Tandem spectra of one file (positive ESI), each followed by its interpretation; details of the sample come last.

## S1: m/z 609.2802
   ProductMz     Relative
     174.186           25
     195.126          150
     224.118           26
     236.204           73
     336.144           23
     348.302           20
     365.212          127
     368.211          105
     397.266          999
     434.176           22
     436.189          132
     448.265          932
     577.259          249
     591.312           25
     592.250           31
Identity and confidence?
[M+H]+ of C33H40N2O9; a weak lead is Reserpine, COC(=O)C1C2CC3c4[nH]c5cc(OC)ccc5c4CCN3CC2CC(OC(=O)c2cc(OC)c(OC)c(OC)c2)C1OC or something close to it. A better scan would help confirm this. RT 13.1 min. Energy setting: 35.
Possible structures for C33H40N2O9 [M+H]+ (probability): Reserpine, COC(=O)C1C2CC3c4[nH]c5cc(OC)ccc5c4CCN3CC2CC(OC(=O)c2cc(OC)c(OC)c(OC)c2)C1OC, p=0.28; Methoserpidine, COC(=O)C1C2CC3c4[nH]c5ccc(OC)cc5c4CCN3CC2CC(OC(=O)c2cc(OC)c(OC)c(OC)c2)C1OC, p=0.14; none of these, p=0.58
Peaks: 365.212 = C24H29O3+; 448.265 = C32H34NO+; 577.259 = C32H37N2O8+

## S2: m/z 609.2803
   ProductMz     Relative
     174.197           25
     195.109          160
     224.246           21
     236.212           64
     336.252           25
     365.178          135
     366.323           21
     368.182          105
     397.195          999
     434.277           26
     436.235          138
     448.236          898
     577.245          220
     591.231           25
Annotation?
[M+H]+ of C33H40N2O9; best candidate, uncertain: Reserpine, COC(=O)C1C2CC3c4[nH]c5cc(OC)ccc5c4CCN3CC2CC(OC(=O)c2cc(OC)c(OC)c(OC)c2)C1OC. A better scan would help confirm this. RT 13.2 min. Energy setting: 35.
Possible structures for C33H40N2O9 [M+H]+ (probability): Reserpine, COC(=O)C1C2CC3c4[nH]c5cc(OC)ccc5c4CCN3CC2CC(OC(=O)c2cc(OC)c(OC)c(OC)c2)C1OC, p=0.65; Methoserpidine, COC(=O)C1C2CC3c4[nH]c5ccc(OC)cc5c4CCN3CC2CC(OC(=O)c2cc(OC)c(OC)c(OC)c2)C1OC, p=0.15; none of these, p=0.20

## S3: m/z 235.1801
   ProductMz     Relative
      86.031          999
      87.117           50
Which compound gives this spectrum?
Ion formula probably C14H23N2O+. Some main peaks are unassigned, so the spectrum may be mixed. RT 13.2 min. Energy setting: 35.

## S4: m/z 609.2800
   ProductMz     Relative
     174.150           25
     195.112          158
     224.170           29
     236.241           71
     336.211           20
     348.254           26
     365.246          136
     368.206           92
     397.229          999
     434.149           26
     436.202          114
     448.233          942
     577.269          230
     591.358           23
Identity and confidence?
[M+H]+ of C33H40N2O9; a weak lead is Reserpine, COC(=O)C1C2CC3c4[nH]c5cc(OC)ccc5c4CCN3CC2CC(OC(=O)c2cc(OC)c(OC)c(OC)c2)C1OC or something close to it. A better scan would help confirm this. RT 13.2 min. Energy setting: 35.
Possible structures for C33H40N2O9 [M+H]+ (probability): Reserpine, COC(=O)C1C2CC3c4[nH]c5cc(OC)ccc5c4CCN3CC2CC(OC(=O)c2cc(OC)c(OC)c(OC)c2)C1OC, p=0.32; Methoserpidine, COC(=O)C1C2CC3c4[nH]c5ccc(OC)cc5c4CCN3CC2CC(OC(=O)c2cc(OC)c(OC)c(OC)c2)C1OC, p=0.16; COC(=O)C1=C(OC)C(OC(=O)c2cc(OC)c(OC)c(OC)c2)CC2CN3CCC4c5ccc(OC)cc5NC4C3CC12, p=0.03; none of these, p=0.49
Peaks: 195.112 = C10H15N2O2+; 368.206 = C19H30NO6+; 397.229 = C27H29N2O+; 448.233 = C24H34NO7+

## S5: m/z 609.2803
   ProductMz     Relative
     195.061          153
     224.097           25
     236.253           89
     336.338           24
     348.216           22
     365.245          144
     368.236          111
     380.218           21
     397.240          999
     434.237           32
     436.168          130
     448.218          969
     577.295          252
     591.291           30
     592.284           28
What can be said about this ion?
Likely Reserpine, COC(=O)C1C2CC3c4[nH]c5cc(OC)ccc5c4CCN3CC2CC(OC(=O)c2cc(OC)c(OC)c(OC)c2)C1OC or a close isomer (C33H40N2O9, [M+H]+). A better scan would help confirm this. RT 13.2 min. Energy setting: 35.
Possible structures for C33H40N2O9 [M+H]+ (probability): Reserpine, COC(=O)C1C2CC3c4[nH]c5cc(OC)ccc5c4CCN3CC2CC(OC(=O)c2cc(OC)c(OC)c(OC)c2)C1OC, p=0.41; Methoserpidine, COC(=O)C1C2CC3c4[nH]c5ccc(OC)cc5c4CCN3CC2CC(OC(=O)c2cc(OC)c(OC)c(OC)c2)C1OC, p=0.19; none of these, p=0.40
Peaks: 195.061 = C5H11N2O6+; 368.236 = C27H30N+

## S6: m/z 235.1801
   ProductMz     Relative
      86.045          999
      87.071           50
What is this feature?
Ion formula probably C14H23N2O+. Some main peaks are unassigned, so the spectrum may be mixed. RT 13.3 min. Energy setting: 35.

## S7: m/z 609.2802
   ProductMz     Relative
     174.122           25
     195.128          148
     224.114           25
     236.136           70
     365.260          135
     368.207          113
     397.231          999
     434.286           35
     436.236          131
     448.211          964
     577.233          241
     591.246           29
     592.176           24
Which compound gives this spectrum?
[M+H]+ of C33H40N2O9; best candidate, uncertain: Reserpine, COC(=O)C1C2CC3c4[nH]c5cc(OC)ccc5c4CCN3CC2CC(OC(=O)c2cc(OC)c(OC)c(OC)c2)C1OC. A better scan would help confirm this. RT 13.3 min. Energy setting: 35.
Possible structures for C33H40N2O9 [M+H]+ (probability): Reserpine, COC(=O)C1C2CC3c4[nH]c5cc(OC)ccc5c4CCN3CC2CC(OC(=O)c2cc(OC)c(OC)c(OC)c2)C1OC, p=0.56; Methoserpidine, COC(=O)C1C2CC3c4[nH]c5ccc(OC)cc5c4CCN3CC2CC(OC(=O)c2cc(OC)c(OC)c(OC)c2)C1OC, p=0.11; none of these, p=0.33
Peaks: 365.260 = C24H33N2O+; 368.207 = C19H30NO6+; 448.211 = C27H30NO5+

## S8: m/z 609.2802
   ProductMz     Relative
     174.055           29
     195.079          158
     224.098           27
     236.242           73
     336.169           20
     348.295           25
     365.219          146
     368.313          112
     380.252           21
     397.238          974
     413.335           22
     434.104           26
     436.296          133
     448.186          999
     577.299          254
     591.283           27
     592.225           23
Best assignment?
[M+H]+ of C33H40N2O9; best candidate, uncertain: Reserpine, COC(=O)C1C2CC3c4[nH]c5cc(OC)ccc5c4CCN3CC2CC(OC(=O)c2cc(OC)c(OC)c(OC)c2)C1OC. A better scan would help confirm this. RT 13.3 min. Energy setting: 35.
Possible structures for C33H40N2O9 [M+H]+ (probability): Reserpine, COC(=O)C1C2CC3c4[nH]c5cc(OC)ccc5c4CCN3CC2CC(OC(=O)c2cc(OC)c(OC)c(OC)c2)C1OC, p=0.51; Methoserpidine, COC(=O)C1C2CC3c4[nH]c5ccc(OC)cc5c4CCN3CC2CC(OC(=O)c2cc(OC)c(OC)c(OC)c2)C1OC, p=0.10; none of these, p=0.39
Peaks: 195.079 = C14H11O+; 365.219 = C17H33O8+; 397.238 = C25H33O4+

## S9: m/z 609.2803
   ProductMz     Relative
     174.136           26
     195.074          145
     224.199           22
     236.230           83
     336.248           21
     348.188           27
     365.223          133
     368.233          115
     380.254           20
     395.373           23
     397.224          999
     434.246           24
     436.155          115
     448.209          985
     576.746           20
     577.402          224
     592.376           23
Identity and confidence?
[M+H]+ of C33H40N2O9; best candidate, uncertain: Reserpine, COC(=O)C1C2CC3c4[nH]c5cc(OC)ccc5c4CCN3CC2CC(OC(=O)c2cc(OC)c(OC)c(OC)c2)C1OC. A better scan would help confirm this. RT 13.4 min. Energy setting: 35.
Possible structures for C33H40N2O9 [M+H]+ (probability): Reserpine, COC(=O)C1C2CC3c4[nH]c5cc(OC)ccc5c4CCN3CC2CC(OC(=O)c2cc(OC)c(OC)c(OC)c2)C1OC, p=0.52; Methoserpidine, COC(=O)C1C2CC3c4[nH]c5ccc(OC)cc5c4CCN3CC2CC(OC(=O)c2cc(OC)c(OC)c(OC)c2)C1OC, p=0.21; none of these, p=0.27

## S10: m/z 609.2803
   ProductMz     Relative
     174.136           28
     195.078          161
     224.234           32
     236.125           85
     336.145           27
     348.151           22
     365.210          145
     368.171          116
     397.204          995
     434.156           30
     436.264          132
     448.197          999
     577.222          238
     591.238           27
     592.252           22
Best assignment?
[M+H]+ of C33H40N2O9; best candidate, uncertain: Reserpine, COC(=O)C1C2CC3c4[nH]c5cc(OC)ccc5c4CCN3CC2CC(OC(=O)c2cc(OC)c(OC)c(OC)c2)C1OC. RT 13.4 min. Energy setting: 35.
Possible structures for C33H40N2O9 [M+H]+ (probability): Reserpine, COC(=O)C1C2CC3c4[nH]c5cc(OC)ccc5c4CCN3CC2CC(OC(=O)c2cc(OC)c(OC)c(OC)c2)C1OC, p=0.54; Methoserpidine, COC(=O)C1C2CC3c4[nH]c5ccc(OC)cc5c4CCN3CC2CC(OC(=O)c2cc(OC)c(OC)c(OC)c2)C1OC, p=0.17; none of these, p=0.29
Peaks: 195.078 = C9H11N2O3+; 368.171 = C18H26NO7+; 436.264 = C31H34NO+; 448.197 = C23H30NO8+

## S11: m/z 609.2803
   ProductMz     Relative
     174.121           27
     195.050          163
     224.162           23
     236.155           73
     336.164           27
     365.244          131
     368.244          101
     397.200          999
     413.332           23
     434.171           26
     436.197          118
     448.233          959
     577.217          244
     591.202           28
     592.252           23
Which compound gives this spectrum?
[M+H]+ of C33H40N2O9; best candidate, uncertain: Reserpine, COC(=O)C1C2CC3c4[nH]c5cc(OC)ccc5c4CCN3CC2CC(OC(=O)c2cc(OC)c(OC)c(OC)c2)C1OC. A better scan would help confirm this. RT 13.4 min. Energy setting: 35.
Possible structures for C33H40N2O9 [M+H]+ (probability): Reserpine, COC(=O)C1C2CC3c4[nH]c5cc(OC)ccc5c4CCN3CC2CC(OC(=O)c2cc(OC)c(OC)c(OC)c2)C1OC, p=0.58; Methoserpidine, COC(=O)C1C2CC3c4[nH]c5ccc(OC)cc5c4CCN3CC2CC(OC(=O)c2cc(OC)c(OC)c(OC)c2)C1OC, p=0.10; none of these, p=0.32
Peaks: 195.050 = C6H11O7+; 365.244 = C20H33N2O4+; 368.244 = C20H34NO5+; 436.197 = C22H30NO8+; 448.233 = C24H34NO7+

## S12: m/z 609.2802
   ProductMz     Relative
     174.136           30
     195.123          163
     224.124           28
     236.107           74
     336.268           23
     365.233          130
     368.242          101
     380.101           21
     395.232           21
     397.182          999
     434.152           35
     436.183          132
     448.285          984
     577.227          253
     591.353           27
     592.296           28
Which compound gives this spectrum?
[M+H]+ of C33H40N2O9; best candidate, uncertain: Reserpine, COC(=O)C1C2CC3c4[nH]c5cc(OC)ccc5c4CCN3CC2CC(OC(=O)c2cc(OC)c(OC)c(OC)c2)C1OC. A better scan would help confirm this. RT 13.4 min. Energy setting: 35.
Possible structures for C33H40N2O9 [M+H]+ (probability): Reserpine, COC(=O)C1C2CC3c4[nH]c5cc(OC)ccc5c4CCN3CC2CC(OC(=O)c2cc(OC)c(OC)c(OC)c2)C1OC, p=0.58; Methoserpidine, COC(=O)C1C2CC3c4[nH]c5ccc(OC)cc5c4CCN3CC2CC(OC(=O)c2cc(OC)c(OC)c(OC)c2)C1OC, p=0.10; none of these, p=0.32
Peaks: 195.123 = C8H19O5+; 236.107 = C16H14NO+; 365.233 = C21H33O5+; 368.242 = C20H34NO5+; 448.285 = C29H38NO3+

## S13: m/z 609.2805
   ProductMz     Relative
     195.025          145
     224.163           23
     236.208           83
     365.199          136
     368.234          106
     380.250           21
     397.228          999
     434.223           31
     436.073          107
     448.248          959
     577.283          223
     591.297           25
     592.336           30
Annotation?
Likely Reserpine, COC(=O)C1C2CC3c4[nH]c5cc(OC)ccc5c4CCN3CC2CC(OC(=O)c2cc(OC)c(OC)c(OC)c2)C1OC (C33H40N2O9, [M+H]+). A better scan would help confirm this. RT 13.5 min. Energy setting: 35.
Possible structures for C33H40N2O9 [M+H]+ (probability): Reserpine, COC(=O)C1C2CC3c4[nH]c5cc(OC)ccc5c4CCN3CC2CC(OC(=O)c2cc(OC)c(OC)c(OC)c2)C1OC, p=0.88; none of these, p=0.12
Peaks: 195.025 = C4H7N2O7+; 397.228 = C27H29N2O+; 448.248 = C28H34NO4+

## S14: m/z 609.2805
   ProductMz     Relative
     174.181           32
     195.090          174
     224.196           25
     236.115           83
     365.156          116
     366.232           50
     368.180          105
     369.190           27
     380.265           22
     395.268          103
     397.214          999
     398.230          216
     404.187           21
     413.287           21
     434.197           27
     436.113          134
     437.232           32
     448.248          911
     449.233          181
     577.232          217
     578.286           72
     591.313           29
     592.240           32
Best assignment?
[M+H]+ of C33H40N2O9; best candidate, uncertain: Reserpine, COC(=O)C1C2CC3c4[nH]c5cc(OC)ccc5c4CCN3CC2CC(OC(=O)c2cc(OC)c(OC)c(OC)c2)C1OC. Class: Corynanthean-type alkaloids. RT 13.5 min. Energy setting: 35.
Possible structures for C33H40N2O9 [M+H]+ (probability): Reserpine, COC(=O)C1C2CC3c4[nH]c5cc(OC)ccc5c4CCN3CC2CC(OC(=O)c2cc(OC)c(OC)c(OC)c2)C1OC, p=0.56; Methoserpidine, COC(=O)C1C2CC3c4[nH]c5ccc(OC)cc5c4CCN3CC2CC(OC(=O)c2cc(OC)c(OC)c(OC)c2)C1OC, p=0.07; none of these, p=0.37
Peaks: 195.090 = C13H11N2+; 236.115 = C9H18NO6+; 395.268 = C25H35N2O2+; 448.248 = C28H34NO4+; 449.233 = C28H33O5+

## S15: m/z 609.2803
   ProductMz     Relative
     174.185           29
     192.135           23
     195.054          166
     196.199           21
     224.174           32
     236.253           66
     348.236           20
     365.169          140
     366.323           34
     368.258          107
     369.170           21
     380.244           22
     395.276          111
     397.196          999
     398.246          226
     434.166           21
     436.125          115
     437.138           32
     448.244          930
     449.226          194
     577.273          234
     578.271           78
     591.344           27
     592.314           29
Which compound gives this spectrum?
[M+H]+ of C33H40N2O9; best candidate, uncertain: Reserpine, COC(=O)C1C2CC3c4[nH]c5cc(OC)ccc5c4CCN3CC2CC(OC(=O)c2cc(OC)c(OC)c(OC)c2)C1OC. A better scan would help confirm this. RT 13.5 min. Energy setting: 35.
Possible structures for C33H40N2O9 [M+H]+ (probability): Reserpine, COC(=O)C1C2CC3c4[nH]c5cc(OC)ccc5c4CCN3CC2CC(OC(=O)c2cc(OC)c(OC)c(OC)c2)C1OC, p=0.58; Methoserpidine, COC(=O)C1C2CC3c4[nH]c5ccc(OC)cc5c4CCN3CC2CC(OC(=O)c2cc(OC)c(OC)c(OC)c2)C1OC, p=0.10; none of these, p=0.32
Peaks: 195.054 = C12H7N2O+; 365.169 = C18H25N2O6+; 368.258 = C24H34NO2+; 398.246 = C28H32NO+

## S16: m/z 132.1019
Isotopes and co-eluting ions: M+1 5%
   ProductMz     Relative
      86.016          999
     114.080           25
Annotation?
Ion formula probably C6H14NO2+. Some main peaks are unassigned, so the spectrum may be mixed. RT 13.6 min. Energy setting: 35.

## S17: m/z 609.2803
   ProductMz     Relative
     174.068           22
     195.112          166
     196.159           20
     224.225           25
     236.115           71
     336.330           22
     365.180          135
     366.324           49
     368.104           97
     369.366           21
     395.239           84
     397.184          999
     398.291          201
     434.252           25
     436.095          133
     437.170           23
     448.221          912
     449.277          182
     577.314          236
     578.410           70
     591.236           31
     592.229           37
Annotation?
Likely Reserpine, COC(=O)C1C2CC3c4[nH]c5cc(OC)ccc5c4CCN3CC2CC(OC(=O)c2cc(OC)c(OC)c(OC)c2)C1OC or a close isomer (C33H40N2O9, [M+H]+). A better scan would help confirm this. RT 13.6 min. Energy setting: 35.
Possible structures for C33H40N2O9 [M+H]+ (probability): Reserpine, COC(=O)C1C2CC3c4[nH]c5cc(OC)ccc5c4CCN3CC2CC(OC(=O)c2cc(OC)c(OC)c(OC)c2)C1OC, p=0.40; Methoserpidine, COC(=O)C1C2CC3c4[nH]c5ccc(OC)cc5c4CCN3CC2CC(OC(=O)c2cc(OC)c(OC)c(OC)c2)C1OC, p=0.12; none of these, p=0.48
Peaks: 195.112 = C10H15N2O2+; 365.180 = C16H29O9+; 397.184 = C20H29O8+; 449.277 = C28H37N2O3+

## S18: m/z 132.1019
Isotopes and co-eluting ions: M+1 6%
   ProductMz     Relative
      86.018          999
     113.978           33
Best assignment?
Ion formula probably C6H14NO2+. Some main peaks are unassigned, so the spectrum may be mixed. RT 13.6 min. Energy setting: 35.

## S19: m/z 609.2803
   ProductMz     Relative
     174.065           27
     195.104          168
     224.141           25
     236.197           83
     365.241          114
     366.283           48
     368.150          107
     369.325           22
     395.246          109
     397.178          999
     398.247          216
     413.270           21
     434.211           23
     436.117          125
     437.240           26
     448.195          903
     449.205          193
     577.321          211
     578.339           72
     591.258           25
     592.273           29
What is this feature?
[M+H]+ of C33H40N2O9; best candidate, uncertain: Reserpine, COC(=O)C1C2CC3c4[nH]c5cc(OC)ccc5c4CCN3CC2CC(OC(=O)c2cc(OC)c(OC)c(OC)c2)C1OC. A better scan would help confirm this. RT 13.6 min. Energy setting: 35.
Possible structures for C33H40N2O9 [M+H]+ (probability): Reserpine, COC(=O)C1C2CC3c4[nH]c5cc(OC)ccc5c4CCN3CC2CC(OC(=O)c2cc(OC)c(OC)c(OC)c2)C1OC, p=0.56; Methoserpidine, COC(=O)C1C2CC3c4[nH]c5ccc(OC)cc5c4CCN3CC2CC(OC(=O)c2cc(OC)c(OC)c(OC)c2)C1OC, p=0.12; none of these, p=0.32
Peaks: 368.150 = C21H22NO5+; 398.247 = C28H32NO+; 449.205 = C26H29N2O5+

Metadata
Species named by the depositors: Cucurbita maxima
Acquired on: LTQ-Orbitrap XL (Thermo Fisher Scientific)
Sample: isolate: KDRI2022_SE67_CM0001; treatment: boiled; tissue: fruit
Title: LC-MS analysis of boiled squash
Accession: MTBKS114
